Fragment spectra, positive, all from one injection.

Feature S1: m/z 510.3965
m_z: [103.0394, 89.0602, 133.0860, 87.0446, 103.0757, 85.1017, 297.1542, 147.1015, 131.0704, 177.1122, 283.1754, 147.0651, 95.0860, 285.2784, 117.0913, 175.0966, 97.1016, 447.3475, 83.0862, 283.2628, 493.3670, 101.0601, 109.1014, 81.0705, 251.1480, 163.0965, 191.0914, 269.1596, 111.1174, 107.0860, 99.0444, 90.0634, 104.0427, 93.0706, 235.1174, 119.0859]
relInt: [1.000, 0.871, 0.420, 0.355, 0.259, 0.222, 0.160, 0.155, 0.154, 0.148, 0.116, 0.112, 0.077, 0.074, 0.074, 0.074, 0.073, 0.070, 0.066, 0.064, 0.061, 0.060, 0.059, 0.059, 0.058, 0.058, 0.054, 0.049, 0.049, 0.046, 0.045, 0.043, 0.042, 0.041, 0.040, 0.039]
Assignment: By mass alone: 147.1015 C7H15O3+, 131.0704 C6H11O3+, 117.0913 C6H13O2+, 109.1014 C8H13+, 103.0757 C5H11O2+, 103.0394 C4H7O3+, 101.0601 C5H9O2+, 97.1016 C7H13+, 95.0860 C7H11+, 89.0602 C4H9O2+, 87.0446 C4H7O2+, 85.1017 C6H13+, 83.0862 C6H11+, 81.0705 C6H9+. Commonly read as 89.0602 (polyethylene glycol unit), though other structures fit. tR 344 s.

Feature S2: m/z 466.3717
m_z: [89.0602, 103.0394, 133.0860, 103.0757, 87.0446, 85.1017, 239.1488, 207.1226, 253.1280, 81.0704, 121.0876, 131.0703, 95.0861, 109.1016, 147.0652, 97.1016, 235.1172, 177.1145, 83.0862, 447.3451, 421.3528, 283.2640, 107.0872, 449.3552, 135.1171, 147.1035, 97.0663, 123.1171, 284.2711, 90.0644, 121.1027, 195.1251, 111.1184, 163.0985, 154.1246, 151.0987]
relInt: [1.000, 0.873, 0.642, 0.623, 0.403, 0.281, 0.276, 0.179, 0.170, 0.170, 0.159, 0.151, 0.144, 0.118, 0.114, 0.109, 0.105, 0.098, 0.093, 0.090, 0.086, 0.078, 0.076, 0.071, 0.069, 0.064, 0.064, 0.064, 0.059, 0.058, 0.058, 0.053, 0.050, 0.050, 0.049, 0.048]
ann: [null, "C4H7O3+", null, "C5H11O2+", "C4H7O2+", "C6H13+", "C10H23O6+", "C9H19O5+", "C10H21O7+", "C6H9+", null, "C6H11O3+", "C7H11+", "C8H13+", "C6H11O4+", "C7H13+", "C10H19O6+", null, "C6H11+", null, "C23H49O6+ (CH3NO lost)", null, null, null, "C10H15+", null, null, "C9H15+", null, null, null, null, null, null, null, null]
Assignment: Best ion formula, uncertain: C24H52NO7+. Estimated probability 0.52. tR 346 s.
Chance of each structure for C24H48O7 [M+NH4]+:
CCCCCCCCCCCCCCOCCOCCOCCOCCOCC(=O)O, p=0.31
not listed, p=0.69

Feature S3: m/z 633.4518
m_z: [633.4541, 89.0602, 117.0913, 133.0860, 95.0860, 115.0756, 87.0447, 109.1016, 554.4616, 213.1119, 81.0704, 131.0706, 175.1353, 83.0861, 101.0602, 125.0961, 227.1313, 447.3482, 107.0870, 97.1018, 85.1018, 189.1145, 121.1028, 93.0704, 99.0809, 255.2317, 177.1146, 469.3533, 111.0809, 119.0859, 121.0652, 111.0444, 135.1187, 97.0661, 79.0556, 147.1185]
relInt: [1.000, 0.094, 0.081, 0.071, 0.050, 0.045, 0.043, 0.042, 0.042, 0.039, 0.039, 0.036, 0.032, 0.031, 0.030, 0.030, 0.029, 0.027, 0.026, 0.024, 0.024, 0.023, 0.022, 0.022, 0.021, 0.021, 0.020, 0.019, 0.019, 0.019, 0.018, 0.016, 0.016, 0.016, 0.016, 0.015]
ann: ["C32H66NaO10+ (precursor)", "C4H9O2+", "C6H13O2+", null, "C7H11+", "C6H11O2+", "C4H7O2+", "C8H13+", null, "C11H17O4+", "C6H9+", "C6H11O3+", null, "C6H11+", "C5H9O2+", null, null, null, null, "C7H13+", "C6H13+", null, null, "C7H9+", "C6H11O+", "C16H31O2+", null, null, "C7H11O+", "C9H11+", "C8H9O+", "C6H7O2+", null, null, null, null]
Assignment: C32H66NaO10+; most likely C32H66O10 as [M+Na]+. No structure assigned. Likely class: Organooxygen compounds. Another ion of the same compound would help confirm this. Estimated probability 0.84. tR 346 s.

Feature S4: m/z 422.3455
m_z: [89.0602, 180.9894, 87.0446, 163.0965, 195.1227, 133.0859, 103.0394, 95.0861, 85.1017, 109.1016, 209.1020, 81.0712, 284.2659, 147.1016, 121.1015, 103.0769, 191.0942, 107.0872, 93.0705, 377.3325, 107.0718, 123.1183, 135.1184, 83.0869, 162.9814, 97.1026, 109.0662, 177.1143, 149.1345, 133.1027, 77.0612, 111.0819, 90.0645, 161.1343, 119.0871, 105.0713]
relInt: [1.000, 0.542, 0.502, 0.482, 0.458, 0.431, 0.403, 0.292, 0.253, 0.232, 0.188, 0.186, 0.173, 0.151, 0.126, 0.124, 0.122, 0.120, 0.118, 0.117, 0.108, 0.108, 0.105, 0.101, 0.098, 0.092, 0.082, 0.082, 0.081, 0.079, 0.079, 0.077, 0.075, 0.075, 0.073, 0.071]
ann: [null, null, "C4H7O2+", "C7H15O4+", "C8H19O5+", null, "C4H7O3+", "C7H11+", "C6H13+", "C8H13+", "C8H17O6+", null, null, "C7H15O3+", "C9H13+", null, null, null, "C7H9+", null, null, null, null, null, null, null, null, null, null, null, null, null, null, null, null, null]
Assignment: Best ion formula, uncertain: C22H48NO6+. This scan alone may not settle the call. Estimated probability 0.57. tR 347 s.
Chance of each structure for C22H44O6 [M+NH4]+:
2-[2-[2-(2-tetradecoxyethoxy)ethoxy]ethoxy]acetic acid, CCCCCCCCCCCCCCOCCOCCOCCOCC(=O)O, p=0.10
not listed, p=0.90

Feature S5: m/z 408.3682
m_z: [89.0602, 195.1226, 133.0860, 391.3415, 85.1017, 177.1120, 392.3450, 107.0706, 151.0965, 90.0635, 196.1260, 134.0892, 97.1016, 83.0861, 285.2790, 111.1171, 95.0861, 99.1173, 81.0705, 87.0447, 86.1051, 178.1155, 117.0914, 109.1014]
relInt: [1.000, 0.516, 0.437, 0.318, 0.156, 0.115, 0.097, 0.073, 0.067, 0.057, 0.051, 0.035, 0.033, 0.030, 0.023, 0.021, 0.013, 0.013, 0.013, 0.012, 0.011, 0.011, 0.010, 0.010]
ann: [null, "C8H19O5+", null, "C22H47O5+ (NH3 lost)", "C6H13+", null, null, "C4H11O3+", "C6H15O4+", null, null, null, null, null, null, null, null, null, null, null, null, null, null, null]
Assignment: Tentatively 2-[2-[2-(2-tetradecoxyethoxy)ethoxy]ethoxy]ethanol, CCCCCCCCCCCCCCOCCOCCOCCOCCO or a related isomer (C22H46O5, [M+NH4]+). Likely class: Organooxygen compounds. Estimated probability 0.69. tR 348 s.
Chance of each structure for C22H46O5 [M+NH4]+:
2-[2-[2-(2-tetradecoxyethoxy)ethoxy]ethoxy]ethanol, CCCCCCCCCCCCCCOCCOCCOCCOCCO, p=0.69
not listed, p=0.31

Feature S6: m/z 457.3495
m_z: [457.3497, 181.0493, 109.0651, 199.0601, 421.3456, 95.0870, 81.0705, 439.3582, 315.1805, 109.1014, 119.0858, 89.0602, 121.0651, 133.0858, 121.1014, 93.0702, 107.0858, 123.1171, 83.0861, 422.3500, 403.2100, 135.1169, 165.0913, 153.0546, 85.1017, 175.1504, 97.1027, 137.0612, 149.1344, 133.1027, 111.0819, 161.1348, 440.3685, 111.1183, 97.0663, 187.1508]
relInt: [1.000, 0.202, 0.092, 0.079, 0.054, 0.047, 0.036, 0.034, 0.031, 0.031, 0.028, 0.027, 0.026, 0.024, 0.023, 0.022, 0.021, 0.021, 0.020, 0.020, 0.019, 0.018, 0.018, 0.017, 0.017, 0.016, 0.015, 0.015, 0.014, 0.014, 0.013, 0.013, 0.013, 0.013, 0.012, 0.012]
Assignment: Best ion formula, uncertain: C24H50NaO6+. Another ion of the same compound would help confirm this. tR 348 s.

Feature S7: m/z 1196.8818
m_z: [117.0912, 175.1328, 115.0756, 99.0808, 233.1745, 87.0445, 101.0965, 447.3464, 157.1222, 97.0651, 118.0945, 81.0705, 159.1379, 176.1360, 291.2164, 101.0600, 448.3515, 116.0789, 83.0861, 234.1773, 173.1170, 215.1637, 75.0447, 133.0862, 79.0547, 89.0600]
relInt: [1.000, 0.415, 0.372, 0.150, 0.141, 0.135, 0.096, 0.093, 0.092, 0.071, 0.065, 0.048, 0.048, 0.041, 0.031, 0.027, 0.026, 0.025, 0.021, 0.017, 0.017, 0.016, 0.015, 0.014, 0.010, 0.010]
ann: ["C6H13O2+", "C9H19O3+", "C6H11O2+", "C6H11O+", "C12H25O4+", "C4H7O2+", "C6H13O+", "C28H47O4+", "C9H17O2+", "C6H9O+", null, "C6H9+", "C9H19O2+", null, null, null, null, null, null, null, null, null, null, null, null, null]
Assignment: [M+NH4]+ of C60H122O21; best candidate, uncertain: CC(O)COC(C)COC(C)COC(C)COC(C)COC(C)COC(C)COC(C)COC(C)COC(C)COC(C)COC(C)COC(C)COC(C)COC(C)COC(C)COC(C)COC(C)COC(C)COC(C)CO. Estimated probability 0.66. tR 349 s.
Chance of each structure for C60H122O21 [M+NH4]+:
CC(O)COC(C)COC(C)COC(C)COC(C)COC(C)COC(C)COC(C)COC(C)COC(C)COC(C)COC(C)COC(C)COC(C)COC(C)COC(C)COC(C)COC(C)COC(C)COC(C)CO, p=0.66
not listed, p=0.34

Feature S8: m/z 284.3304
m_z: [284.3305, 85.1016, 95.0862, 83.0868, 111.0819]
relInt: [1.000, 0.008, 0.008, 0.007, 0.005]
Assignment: The ion is C19H42N+. tR 350 s.

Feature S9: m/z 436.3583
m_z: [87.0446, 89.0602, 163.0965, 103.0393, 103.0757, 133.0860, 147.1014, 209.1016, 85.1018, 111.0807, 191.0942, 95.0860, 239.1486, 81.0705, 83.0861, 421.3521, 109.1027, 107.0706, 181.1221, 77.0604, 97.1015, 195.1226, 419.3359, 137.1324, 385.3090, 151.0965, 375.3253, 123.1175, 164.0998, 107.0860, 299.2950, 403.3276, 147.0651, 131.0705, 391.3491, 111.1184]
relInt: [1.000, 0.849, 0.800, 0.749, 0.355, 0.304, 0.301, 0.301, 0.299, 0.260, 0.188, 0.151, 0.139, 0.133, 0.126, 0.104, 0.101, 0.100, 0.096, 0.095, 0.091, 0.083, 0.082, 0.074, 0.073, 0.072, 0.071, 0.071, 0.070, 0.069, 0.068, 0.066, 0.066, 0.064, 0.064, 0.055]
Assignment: By mass alone: 147.1014 C7H15O3+, 137.1324 C10H17+, 131.0705 C6H11O3+, 123.1175 C9H15+, 111.0807 C7H11O+, 107.0860 C8H11+, 107.0706 C4H11O3+, 103.0757 C5H11O2+, 103.0393 C4H7O3+, 97.1015 C7H13+, 95.0860 C7H11+, 89.0602 C4H9O2+, 87.0446 C4H7O2+, 85.1018 C6H13+, 83.0861 C6H11+, 81.0705 C6H9+, 77.0604 C3H9O2+. Commonly read as 89.0602 (polyethylene glycol unit), though other structures fit. tR 350 s.

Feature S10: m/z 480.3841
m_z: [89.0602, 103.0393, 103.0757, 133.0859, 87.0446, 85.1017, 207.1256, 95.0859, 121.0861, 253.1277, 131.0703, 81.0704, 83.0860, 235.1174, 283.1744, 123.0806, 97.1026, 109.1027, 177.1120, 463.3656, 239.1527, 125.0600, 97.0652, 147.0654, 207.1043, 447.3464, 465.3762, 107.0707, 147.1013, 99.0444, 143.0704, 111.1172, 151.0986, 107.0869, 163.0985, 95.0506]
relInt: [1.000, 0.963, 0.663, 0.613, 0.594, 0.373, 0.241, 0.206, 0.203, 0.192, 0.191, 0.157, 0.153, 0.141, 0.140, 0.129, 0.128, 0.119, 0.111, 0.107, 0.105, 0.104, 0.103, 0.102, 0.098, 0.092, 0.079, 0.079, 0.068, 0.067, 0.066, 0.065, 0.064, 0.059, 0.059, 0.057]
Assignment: By mass alone: 147.0654 C6H11O4+, 143.0704 C7H11O3+, 131.0703 C6H11O3+, 125.0600 C7H9O2+, 123.0806 C8H11O+, 121.0861 C5H13O3+, 111.1172 C8H15+, 107.0707 C4H11O3+, 103.0757 C5H11O2+, 103.0393 C4H7O3+, 99.0444 C5H7O2+, 97.0652 C6H9O+, 95.0859 C7H11+, 89.0602 C4H9O2+, 87.0446 C4H7O2+, 85.1017 C6H13+, 83.0860 C6H11+, 81.0704 C6H9+. Commonly read as 89.0602 (polyethylene glycol unit), though other structures fit. tR 350 s.

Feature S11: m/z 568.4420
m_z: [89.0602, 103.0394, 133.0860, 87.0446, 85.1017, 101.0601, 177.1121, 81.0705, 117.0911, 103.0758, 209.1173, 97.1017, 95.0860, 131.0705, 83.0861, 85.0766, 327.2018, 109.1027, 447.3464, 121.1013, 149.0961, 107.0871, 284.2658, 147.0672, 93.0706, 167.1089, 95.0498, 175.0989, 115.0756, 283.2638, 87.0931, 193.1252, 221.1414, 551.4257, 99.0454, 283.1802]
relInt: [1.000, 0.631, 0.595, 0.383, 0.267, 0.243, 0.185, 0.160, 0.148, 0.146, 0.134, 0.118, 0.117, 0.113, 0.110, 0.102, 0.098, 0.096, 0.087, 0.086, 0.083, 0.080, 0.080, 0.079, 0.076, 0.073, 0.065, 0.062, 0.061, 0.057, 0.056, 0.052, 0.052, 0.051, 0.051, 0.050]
ann: ["C4H9O2+", "C4H7O3+", null, "C4H7O2+", "C6H13+", "C5H9O2+", "C8H17O4+", "C6H9+", "C6H13O2+", "C5H11O2+", "C12H17O3+", "C7H13+", "C7H11+", "C6H11O3+", "C6H11+", null, "C14H31O8+", null, null, "C9H13+", "C10H13O+", null, null, null, "C7H9+", null, "C6H7O+", null, "C6H11O2+", "C18H35O2+", null, null, null, null, null, null]
Assignment: C29H62NO9+; most likely C29H58O9 as [M+NH4]+. No structure assigned. Estimated probability 0.84. tR 350 s.

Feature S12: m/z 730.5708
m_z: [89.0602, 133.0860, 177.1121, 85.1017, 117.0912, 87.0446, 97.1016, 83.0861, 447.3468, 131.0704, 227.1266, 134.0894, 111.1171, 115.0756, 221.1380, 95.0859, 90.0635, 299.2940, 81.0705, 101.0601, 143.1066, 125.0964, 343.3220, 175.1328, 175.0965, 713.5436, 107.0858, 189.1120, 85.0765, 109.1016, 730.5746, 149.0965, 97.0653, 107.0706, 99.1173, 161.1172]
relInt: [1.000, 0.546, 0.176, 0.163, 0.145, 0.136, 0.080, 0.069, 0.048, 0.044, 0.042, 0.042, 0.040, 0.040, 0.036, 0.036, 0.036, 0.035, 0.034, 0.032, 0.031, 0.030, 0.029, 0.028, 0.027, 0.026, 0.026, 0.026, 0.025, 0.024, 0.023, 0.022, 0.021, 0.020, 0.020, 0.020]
ann: ["C4H9O2+", null, "C8H17O4+", "C6H13+", "C6H13O2+", "C4H7O2+", "C7H13+", "C6H11+", null, "C6H11O3+", null, null, "C8H15+", null, null, null, null, null, null, null, null, null, null, null, null, null, null, null, null, null, "C37H80NO12+ (precursor)", null, null, null, null, null]
Assignment: Tentatively CCCCCCCCCCCCCCCOCCOCCOCCOCCOCCOCCOCCOCCOCCOCCOCCO or a related isomer (C37H76O12, [M+NH4]+). Likely class: Organooxygen compounds. Estimated probability 0.52. tR 351 s.
Chance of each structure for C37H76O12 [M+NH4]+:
CCCCCCCCCCCCCCCOCCOCCOCCOCCOCCOCCOCCOCCOCCOCCOCCO, p=0.41
not listed, p=0.59

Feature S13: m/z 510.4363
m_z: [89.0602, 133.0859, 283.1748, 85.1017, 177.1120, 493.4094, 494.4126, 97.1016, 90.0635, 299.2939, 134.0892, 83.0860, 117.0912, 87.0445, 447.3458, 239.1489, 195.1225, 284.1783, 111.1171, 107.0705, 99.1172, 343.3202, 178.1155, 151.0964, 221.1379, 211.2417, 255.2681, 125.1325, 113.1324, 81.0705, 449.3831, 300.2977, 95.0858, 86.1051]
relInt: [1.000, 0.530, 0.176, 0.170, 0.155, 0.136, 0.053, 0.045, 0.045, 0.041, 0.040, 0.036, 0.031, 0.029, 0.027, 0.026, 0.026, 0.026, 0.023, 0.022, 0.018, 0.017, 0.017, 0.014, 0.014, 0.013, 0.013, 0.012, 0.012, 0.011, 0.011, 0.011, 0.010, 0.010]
ann: [null, null, "C12H27O7+", "C6H13+", null, "C27H57O7+ (NH3 lost)", null, "C7H13+", null, null, null, null, null, null, null, null, null, null, null, null, null, null, null, null, null, null, null, null, null, null, null, null, null, null]
Assignment: Tentatively CCCCCCCCCCCCCCCOCCOCCOCCOCCOCCOCCO or a related isomer (C27H56O7, [M+NH4]+). Likely class: Organooxygen compounds. Estimated probability 0.51. tR 353 s.
Chance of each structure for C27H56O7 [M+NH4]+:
CCCCCCCCCCCCCCCOCCOCCOCCOCCOCCOCCO, p=0.51
not listed, p=0.49

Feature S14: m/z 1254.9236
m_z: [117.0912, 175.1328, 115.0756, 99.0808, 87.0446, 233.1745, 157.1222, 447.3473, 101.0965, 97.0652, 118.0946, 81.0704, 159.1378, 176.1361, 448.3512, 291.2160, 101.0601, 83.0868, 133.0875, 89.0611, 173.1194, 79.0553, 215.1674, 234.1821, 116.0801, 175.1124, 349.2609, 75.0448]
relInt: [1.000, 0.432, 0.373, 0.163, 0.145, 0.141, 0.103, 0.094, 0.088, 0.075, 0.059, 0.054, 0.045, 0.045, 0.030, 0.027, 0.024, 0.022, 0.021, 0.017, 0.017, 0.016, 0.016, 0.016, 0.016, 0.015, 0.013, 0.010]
ann: ["C6H13O2+", "C9H19O3+", "C6H11O2+", "C6H11O+", "C4H7O2+", "C12H25O4+", "C9H17O2+", "C28H47O4+", "C6H13O+", "C6H9O+", null, "C6H9+", "C9H19O2+", null, null, null, null, null, null, null, null, null, null, null, null, null, null, null]
Assignment: Likely CC(O)COC(C)COC(C)COC(C)COC(C)COC(C)COC(C)COC(C)COC(C)COC(C)COC(C)COC(C)COC(C)COC(C)COC(C)COC(C)COC(C)COC(C)COC(C)COC(C)COC(C)CO (C63H128O22, [M+NH4]+). Estimated probability 0.76. tR 354 s.
Chance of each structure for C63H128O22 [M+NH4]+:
CC(O)COC(C)COC(C)COC(C)COC(C)COC(C)COC(C)COC(C)COC(C)COC(C)COC(C)COC(C)COC(C)COC(C)COC(C)COC(C)COC(C)COC(C)COC(C)COC(C)COC(C)CO, p=0.76
not listed, p=0.24

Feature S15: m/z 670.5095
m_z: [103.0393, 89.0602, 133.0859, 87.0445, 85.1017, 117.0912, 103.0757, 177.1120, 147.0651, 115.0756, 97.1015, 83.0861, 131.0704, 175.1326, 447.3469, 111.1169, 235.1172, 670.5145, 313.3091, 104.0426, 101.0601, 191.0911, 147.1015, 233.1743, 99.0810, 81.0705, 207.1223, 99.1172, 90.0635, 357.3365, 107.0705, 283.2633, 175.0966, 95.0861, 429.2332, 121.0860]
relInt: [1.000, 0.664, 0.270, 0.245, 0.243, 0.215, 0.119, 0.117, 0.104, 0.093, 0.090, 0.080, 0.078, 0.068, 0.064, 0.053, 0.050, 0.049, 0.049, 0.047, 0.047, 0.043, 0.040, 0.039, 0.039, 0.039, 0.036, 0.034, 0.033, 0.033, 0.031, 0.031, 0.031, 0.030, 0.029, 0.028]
ann: ["C4H7O3+", "C4H9O2+", null, "C4H7O2+", "C6H13+", "C6H13O2+", "C5H11O2+", "C8H17O4+", "C6H11O4+", "C6H11O2+", "C7H13+", "C6H11+", "C6H11O3+", "C9H19O3+", null, "C8H15+", "C10H19O6+", "C34H72NO11+ (precursor)", null, null, "C5H9O2+", "C8H15O5+", null, null, null, null, null, null, null, null, null, null, null, null, null, null]
Assignment: Tentatively CCCCCCCCCCCCCCCCOCCOCCOCCOCCOCCOCCOCCOCCOCC(=O)O or a related isomer (C34H68O11, [M+NH4]+). Likely class: Carboxylic acids and derivatives. Estimated probability 0.60. tR 355 s.
Chance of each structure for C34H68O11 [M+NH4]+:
CCCCCCCCCCCCCCCCOCCOCCOCCOCCOCCOCCOCCOCCOCC(=O)O, p=0.60
not listed, p=0.40

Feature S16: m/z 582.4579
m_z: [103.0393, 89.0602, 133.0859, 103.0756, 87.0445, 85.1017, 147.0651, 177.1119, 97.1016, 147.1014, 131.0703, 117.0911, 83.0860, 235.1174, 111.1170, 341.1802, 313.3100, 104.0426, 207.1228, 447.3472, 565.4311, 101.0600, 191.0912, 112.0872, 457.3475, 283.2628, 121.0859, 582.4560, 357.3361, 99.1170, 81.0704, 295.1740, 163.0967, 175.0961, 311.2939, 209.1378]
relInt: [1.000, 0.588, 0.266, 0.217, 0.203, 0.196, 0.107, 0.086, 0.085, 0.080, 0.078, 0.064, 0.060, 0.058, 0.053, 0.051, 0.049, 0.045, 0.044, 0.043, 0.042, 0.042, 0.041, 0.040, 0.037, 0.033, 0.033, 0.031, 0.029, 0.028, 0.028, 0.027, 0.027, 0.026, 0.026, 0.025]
ann: ["C4H7O3+", "C4H9O2+", null, "C5H11O2+", "C4H7O2+", "C6H13+", "C6H11O4+", "C8H17O4+", "C7H13+", "C7H15O3+", "C6H11O3+", "C6H13O2+", "C6H11+", "C10H19O6+", "C8H15+", "C14H29O9+", "C20H41O2+", null, "C9H19O5+", null, "C30H61O9+ (NH3 lost)", "C5H9O2+", "C8H15O5+", null, null, null, null, "C30H64NO9+ (precursor)", null, null, null, null, null, null, null, null]
Assignment: Tentatively CCCCCCCCCCCCCCCCOCCOCCOCCOCCOCCOCCOCC(=O)O or a related isomer (C30H60O9, [M+NH4]+). Likely class: Carboxylic acids and derivatives. Estimated probability 0.64. tR 356 s.
Chance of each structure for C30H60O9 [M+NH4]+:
CCCCCCCCCCCCCCCCOCCOCCOCCOCCOCCOCCOCC(=O)O, p=0.64
not listed, p=0.36

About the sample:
Organism or sample type: Homo sapiens
Acquired on: Q Exactive
Preparation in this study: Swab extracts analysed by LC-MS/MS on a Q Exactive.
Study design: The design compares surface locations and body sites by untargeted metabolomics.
Area: left
Material: skin swab
Project: MS Human habitat Group 3
